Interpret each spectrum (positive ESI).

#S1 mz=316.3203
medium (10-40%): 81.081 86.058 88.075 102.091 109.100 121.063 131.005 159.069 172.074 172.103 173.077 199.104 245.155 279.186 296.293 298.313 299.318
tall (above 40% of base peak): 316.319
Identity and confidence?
Ion formula probably C19H42NO2+. RT = 6.6 min

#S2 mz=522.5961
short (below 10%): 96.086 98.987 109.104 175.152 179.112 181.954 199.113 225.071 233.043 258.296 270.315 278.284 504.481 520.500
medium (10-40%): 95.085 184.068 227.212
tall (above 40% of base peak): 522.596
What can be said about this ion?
Ion formula probably C36H76N+. RT = 8.3 min

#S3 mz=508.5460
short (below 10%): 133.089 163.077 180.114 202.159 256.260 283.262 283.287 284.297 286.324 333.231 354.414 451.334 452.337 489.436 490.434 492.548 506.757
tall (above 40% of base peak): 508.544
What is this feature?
Ion formula probably C34H70NO+. RT = 8.5 min

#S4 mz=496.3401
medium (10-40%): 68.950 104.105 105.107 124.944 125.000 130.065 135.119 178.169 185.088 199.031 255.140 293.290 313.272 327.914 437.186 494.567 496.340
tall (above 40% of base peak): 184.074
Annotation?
The ion is C24H51NO7P+. Much of the strong signal is not assigned to this ion. RT = 6.5 min

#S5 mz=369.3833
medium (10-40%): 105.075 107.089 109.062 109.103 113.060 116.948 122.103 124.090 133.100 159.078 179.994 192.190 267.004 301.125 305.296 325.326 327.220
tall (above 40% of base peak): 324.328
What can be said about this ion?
Ion formula probably C23H49N2O+. Much of the strong signal is not assigned to this ion. RT = 8.1 min

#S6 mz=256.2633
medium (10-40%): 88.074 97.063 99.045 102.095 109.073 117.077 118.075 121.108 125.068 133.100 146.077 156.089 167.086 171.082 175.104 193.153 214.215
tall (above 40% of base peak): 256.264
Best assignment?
Ion formula probably C16H34NO+. Much of the strong signal is not assigned to this ion. RT = 8.3 min

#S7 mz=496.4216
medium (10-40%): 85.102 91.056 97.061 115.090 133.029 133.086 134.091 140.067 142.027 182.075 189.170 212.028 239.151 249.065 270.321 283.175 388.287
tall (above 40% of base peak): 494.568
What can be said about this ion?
Ion formula probably C26H58NO7+. Much of the strong signal is not assigned to this ion. RT = 8.4 min

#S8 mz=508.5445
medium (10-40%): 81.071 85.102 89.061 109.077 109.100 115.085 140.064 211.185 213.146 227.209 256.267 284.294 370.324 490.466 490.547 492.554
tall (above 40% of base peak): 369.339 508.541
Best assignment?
Ion formula probably C34H70NO+. This scan alone may not settle the call. Much of the strong signal is not assigned to this ion. RT = 8.0 min

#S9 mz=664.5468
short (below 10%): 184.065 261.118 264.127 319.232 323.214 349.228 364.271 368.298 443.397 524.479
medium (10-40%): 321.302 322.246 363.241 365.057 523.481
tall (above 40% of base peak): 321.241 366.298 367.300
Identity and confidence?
Ion formula probably C40H74NO6+. This scan alone may not settle the call. RT = 7.8 min.
Fragment ions: 321.241 C20H33O3+ | 363.241 C21H33NO4+• | 364.271 C18H38NO6+ | 366.298 C22H40NO3+

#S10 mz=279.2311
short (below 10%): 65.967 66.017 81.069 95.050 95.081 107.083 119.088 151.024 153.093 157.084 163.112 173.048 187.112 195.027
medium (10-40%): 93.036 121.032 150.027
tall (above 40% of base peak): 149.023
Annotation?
Ion formula probably C18H31O2+. This scan alone may not settle the call. Much of the strong signal is not assigned to this ion. RT = 7.6 min

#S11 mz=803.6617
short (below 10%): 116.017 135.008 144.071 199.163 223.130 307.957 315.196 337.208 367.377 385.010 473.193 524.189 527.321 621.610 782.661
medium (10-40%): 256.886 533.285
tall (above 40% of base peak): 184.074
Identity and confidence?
Ion formula probably C45H92N2O7P+. RT = 7.1 min.
Fragment ions: 184.074 C5H15NO4P+ | 315.196 C20H27O3+

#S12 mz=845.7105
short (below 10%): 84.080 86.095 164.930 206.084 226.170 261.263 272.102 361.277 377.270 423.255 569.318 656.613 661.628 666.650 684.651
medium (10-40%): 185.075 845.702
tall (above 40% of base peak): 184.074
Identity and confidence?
Probably PC O-40:2, C48H94NO7P, as [M+NH4]+. RT = 8.0 min.
Fragment ions: 84.080 C5H10N+ | 184.074 C5H15NO4P+ | 656.613 C40H83NO3P+ (loss of C8H15NO4) | 845.702 C48H98N2O7P+ precursor

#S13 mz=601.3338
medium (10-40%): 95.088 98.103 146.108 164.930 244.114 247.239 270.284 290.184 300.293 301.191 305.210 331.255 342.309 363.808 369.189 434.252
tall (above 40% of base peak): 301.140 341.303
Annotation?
Tentatively the lipid LPI 18:0 (C27H53O12P, [M+H]+). RT = 7.1 min

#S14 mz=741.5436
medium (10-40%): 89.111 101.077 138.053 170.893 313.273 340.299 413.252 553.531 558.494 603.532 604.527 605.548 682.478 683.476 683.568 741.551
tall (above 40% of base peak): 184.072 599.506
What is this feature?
No annotation. RT = 8.4 min

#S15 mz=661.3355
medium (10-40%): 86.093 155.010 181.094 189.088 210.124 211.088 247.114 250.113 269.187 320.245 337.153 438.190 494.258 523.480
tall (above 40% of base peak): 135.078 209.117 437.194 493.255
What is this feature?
Ion formula probably C39H49O9+. This scan alone may not settle the call. RT = 6.2 min

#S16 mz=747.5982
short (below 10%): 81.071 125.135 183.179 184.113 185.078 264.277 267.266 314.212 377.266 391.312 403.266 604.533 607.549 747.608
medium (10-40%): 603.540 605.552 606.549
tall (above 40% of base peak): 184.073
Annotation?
Tentatively the lipid SM 36:1;O3 (C41H83N2O7P, [M+H]+). This scan alone may not settle the call. RT = 8.0 min.
Fragment ions: 81.071 C6H9+ | 184.073 C5H15NO4P+ | 267.266 C18H35O+ | 314.212 C20H28NO2+ | 747.608 C41H84N2O7P+ precursor

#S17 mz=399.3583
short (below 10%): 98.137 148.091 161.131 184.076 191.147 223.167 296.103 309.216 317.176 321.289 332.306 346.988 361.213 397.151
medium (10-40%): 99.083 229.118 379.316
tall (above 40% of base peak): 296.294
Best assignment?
Ion C23H47N2O3+, likely [M+H]+ of C23H46N2O3; structure open. Likely class: Carboxylic acids and derivatives. RT = 6.7 min.
Possible structures for C23H46N2O3 [M+H]+ (probability): pendecamaine, CCCCCCCCCCCCCCCC(=O)NCCC[N+](C)(C)CC(=O)[O-], p=49% | something else, p=51%
Fragment ions: 296.294 C19H38NO+ (loss of C4H9NO2) | 321.289 C20H37N2O+ (loss of C3H10O2)

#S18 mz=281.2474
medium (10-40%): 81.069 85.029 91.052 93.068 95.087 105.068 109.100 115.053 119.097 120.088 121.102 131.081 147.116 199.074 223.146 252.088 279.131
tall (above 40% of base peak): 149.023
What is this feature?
The ion is C18H33O2+. Much of the strong signal is not assigned to this ion. RT = 8.6 min

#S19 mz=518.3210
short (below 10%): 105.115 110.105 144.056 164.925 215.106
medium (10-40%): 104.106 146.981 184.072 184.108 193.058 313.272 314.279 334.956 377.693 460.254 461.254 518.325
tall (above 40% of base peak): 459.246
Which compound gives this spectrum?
Probably LPC 16:0, C24H50NO7P, as [M+Na]+. RT = 6.8 min.
Fragment ions: 104.106 C5H14NO+ | 146.981 C2H5NaO4P+ | 215.106 C14H15O2+ | 313.272 C19H37O3+ | 459.246 C21H41NaO7P+ (loss of C3H9N) | 518.325 C24H50NNaO7P+ precursor

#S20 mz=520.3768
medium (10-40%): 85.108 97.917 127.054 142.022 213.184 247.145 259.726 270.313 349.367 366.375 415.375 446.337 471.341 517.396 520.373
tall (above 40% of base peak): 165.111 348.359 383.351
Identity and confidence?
Ion formula probably C27H55NO6P+. This scan alone may not settle the call. RT = 8.5 min

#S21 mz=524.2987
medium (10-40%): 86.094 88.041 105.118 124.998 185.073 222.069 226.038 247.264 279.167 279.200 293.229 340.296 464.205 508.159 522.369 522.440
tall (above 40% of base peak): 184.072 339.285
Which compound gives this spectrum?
Ion formula probably C24H47NO9P+. RT = 6.7 min

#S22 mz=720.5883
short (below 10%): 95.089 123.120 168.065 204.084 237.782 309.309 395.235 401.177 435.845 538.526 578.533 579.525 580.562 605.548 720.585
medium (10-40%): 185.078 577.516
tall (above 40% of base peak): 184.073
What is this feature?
Probably PC O-32:0, C40H82NO7P, as [M+H]+. RT = 7.7 min.
Fragment ions: 168.065 C8H10NO3+ | 184.073 C5H15NO4P+ | 577.516 C37H69O4+ (loss of C3H14NO3P) | 580.562 C37H74NO3+ (loss of C3H9O4P) | 605.548 C39H73O4+ (loss of CH10NO3P) | 720.585 C40H83NO7P+ precursor

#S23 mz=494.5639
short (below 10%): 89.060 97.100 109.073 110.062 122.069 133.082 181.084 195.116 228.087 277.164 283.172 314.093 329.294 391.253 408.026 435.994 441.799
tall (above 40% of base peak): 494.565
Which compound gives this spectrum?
Ion formula probably C34H72N+. This scan alone may not settle the call. RT = 8.6 min

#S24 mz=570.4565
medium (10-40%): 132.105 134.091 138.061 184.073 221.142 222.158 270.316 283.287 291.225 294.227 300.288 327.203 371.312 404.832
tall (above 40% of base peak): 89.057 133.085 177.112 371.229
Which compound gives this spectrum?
Ion formula probably C29H64NO9+. RT = 7.9 min

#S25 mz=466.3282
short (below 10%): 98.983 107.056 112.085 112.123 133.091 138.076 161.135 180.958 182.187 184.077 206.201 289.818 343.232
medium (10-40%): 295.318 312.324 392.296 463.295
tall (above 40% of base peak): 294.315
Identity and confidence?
Tentatively the lipid LPE O-18:1 (C23H48NO6P, [M+H]+). This scan alone may not settle the call. RT = 7.6 min.
Fragment ions: 98.983 H4O4P+ | 294.315 C20H40N+ (loss of C3H9O6P) | 312.324 C20H42NO+ (loss of C3H7O5P)

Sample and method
Species named by the depositors: Pseudomonas aeruginosa group
MS platform: maXis
This injection: health: cystic fibrosis; setting: pH 7.5; material: sputum culture in artificial CF medium
Dataset: WinCF pH Experiments
